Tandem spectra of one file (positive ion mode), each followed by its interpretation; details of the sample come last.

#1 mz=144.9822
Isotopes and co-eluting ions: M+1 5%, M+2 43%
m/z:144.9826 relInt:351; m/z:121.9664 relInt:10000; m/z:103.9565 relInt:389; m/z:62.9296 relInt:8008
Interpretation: Reads as inorganic or metal-containing ion. RT = 1.1 min Collision energy 57.

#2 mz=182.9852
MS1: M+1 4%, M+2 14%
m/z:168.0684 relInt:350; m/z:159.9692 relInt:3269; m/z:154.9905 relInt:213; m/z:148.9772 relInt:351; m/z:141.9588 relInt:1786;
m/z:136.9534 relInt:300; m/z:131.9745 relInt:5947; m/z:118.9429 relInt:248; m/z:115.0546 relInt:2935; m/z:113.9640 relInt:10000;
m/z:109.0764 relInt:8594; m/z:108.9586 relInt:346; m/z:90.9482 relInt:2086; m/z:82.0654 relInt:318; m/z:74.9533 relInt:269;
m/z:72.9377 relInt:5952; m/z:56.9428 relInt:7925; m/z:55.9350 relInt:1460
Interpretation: Reads as inorganic or metal-containing ion. RT = 1.1 min Collision energy 57.

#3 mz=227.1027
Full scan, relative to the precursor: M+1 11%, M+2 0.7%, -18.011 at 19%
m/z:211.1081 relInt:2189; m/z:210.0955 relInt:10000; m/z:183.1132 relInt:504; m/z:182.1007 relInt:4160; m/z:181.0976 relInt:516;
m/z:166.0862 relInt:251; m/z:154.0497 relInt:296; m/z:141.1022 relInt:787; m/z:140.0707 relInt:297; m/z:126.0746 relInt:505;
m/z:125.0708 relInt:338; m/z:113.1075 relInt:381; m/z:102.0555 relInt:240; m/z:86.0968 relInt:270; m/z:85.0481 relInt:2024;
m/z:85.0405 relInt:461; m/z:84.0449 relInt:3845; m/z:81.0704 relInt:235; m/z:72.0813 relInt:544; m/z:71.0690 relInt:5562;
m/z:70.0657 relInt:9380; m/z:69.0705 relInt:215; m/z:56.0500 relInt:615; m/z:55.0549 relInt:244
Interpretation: Ion formula C10H15N2O4+; adduct and structure open. RT = 1.1 min Collision energy 57.

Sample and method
Mass spectrometer: Thermo Q Exactive HF hybrid Orbitrap
Material: bacterial growth medium
Dose: 20 µM
Run type: medium control
Treatment: Chlorpheniraminemaleate
Medium: Brain Heart Infusion
Run details: sample source: bacterial growth media
Project: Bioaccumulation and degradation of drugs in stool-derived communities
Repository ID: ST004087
